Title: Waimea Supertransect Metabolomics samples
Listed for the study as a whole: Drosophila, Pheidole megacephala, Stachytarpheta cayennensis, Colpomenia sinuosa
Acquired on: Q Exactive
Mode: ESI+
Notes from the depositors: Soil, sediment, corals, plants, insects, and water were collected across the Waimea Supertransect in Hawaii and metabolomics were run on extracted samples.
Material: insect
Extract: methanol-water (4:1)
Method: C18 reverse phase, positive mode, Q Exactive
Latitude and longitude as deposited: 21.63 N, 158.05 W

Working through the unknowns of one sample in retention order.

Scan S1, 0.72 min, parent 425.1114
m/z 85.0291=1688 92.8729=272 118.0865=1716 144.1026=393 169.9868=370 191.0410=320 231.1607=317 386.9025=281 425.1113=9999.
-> By mass alone: 144.1026 C7H14NO2+, 118.0865 C5H12NO2+, 85.0291 C4H5O2+. No confident formula. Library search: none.

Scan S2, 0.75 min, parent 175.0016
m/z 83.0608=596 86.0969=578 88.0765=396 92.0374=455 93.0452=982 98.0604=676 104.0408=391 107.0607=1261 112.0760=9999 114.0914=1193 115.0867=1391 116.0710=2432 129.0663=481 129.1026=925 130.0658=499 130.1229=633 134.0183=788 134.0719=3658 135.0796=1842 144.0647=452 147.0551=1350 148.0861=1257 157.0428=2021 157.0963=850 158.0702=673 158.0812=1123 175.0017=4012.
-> No confident formula. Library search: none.

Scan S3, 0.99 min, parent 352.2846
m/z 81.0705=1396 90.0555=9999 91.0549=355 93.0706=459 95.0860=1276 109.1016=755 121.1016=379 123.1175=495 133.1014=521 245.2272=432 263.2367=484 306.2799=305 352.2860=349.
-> C21H38NO3+; most likely C21H37NO3 as [M+H]+. No structure assigned. Likely class: Carboxylic acids and derivatives. Estimated probability 0.83.

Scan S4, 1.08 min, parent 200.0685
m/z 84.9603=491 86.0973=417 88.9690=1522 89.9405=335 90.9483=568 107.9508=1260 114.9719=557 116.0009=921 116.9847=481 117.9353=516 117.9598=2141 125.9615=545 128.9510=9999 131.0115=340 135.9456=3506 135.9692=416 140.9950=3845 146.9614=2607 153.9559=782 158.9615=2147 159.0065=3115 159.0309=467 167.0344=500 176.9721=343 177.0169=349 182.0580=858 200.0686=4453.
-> Reads as inorganic or metal-containing ion. Estimated probability 0.80.

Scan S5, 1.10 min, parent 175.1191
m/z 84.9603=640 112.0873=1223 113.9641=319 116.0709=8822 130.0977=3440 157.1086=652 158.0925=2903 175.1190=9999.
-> Losses from the precursor: NH3 to 158.0925, CH3NO to 130.0977. [M+H]+ of C6H14N4O2, probably Arginine, NC(N)=NCCCC(N)C(=O)O. Likely class: Carboxylic acids and derivatives. Estimated probability 0.88.
Chance of each structure for C6H14N4O2 [M+H]+: Arginine, NC(N)=NCCCC(N)C(=O)O: 0.88; none of these: 0.12

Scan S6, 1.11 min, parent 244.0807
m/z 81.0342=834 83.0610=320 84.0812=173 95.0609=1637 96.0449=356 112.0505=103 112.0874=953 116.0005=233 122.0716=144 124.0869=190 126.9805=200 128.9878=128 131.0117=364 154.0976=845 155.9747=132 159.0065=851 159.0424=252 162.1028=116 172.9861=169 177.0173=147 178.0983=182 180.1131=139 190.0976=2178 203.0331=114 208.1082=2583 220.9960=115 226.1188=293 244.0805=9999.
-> Best ion formula, uncertain: C9H11N5NaO2+. Another ion of the same compound would help confirm this.

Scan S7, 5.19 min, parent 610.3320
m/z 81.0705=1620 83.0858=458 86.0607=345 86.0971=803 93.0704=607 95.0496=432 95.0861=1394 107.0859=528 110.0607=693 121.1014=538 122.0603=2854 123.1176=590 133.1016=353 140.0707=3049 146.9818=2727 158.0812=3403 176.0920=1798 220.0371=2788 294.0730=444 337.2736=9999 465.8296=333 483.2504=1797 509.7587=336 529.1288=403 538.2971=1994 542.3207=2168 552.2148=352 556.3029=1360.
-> Losses from the precursor: 3 H2O to 556.3029. By mass alone: 123.1176 C9H15+, 122.0603 C7H8NO+, 121.1014 C9H13+, 110.0607 C6H8NO+, 95.0861 C7H11+, 93.0704 C7H9+, 86.0971 C5H12N+, 81.0705 C6H9+. No confident formula. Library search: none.

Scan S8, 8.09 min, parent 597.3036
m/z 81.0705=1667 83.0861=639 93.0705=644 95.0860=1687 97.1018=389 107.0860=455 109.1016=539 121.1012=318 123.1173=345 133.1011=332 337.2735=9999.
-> Composition C27H50O12P+; not identified further.

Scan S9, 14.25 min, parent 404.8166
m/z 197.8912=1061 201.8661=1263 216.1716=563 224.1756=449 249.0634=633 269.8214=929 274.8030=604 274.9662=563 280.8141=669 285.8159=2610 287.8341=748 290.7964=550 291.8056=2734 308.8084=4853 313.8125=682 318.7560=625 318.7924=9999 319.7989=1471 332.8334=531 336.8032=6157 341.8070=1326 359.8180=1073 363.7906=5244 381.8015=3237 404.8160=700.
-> Reads as inorganic or metal-containing ion. Estimated probability 0.80.
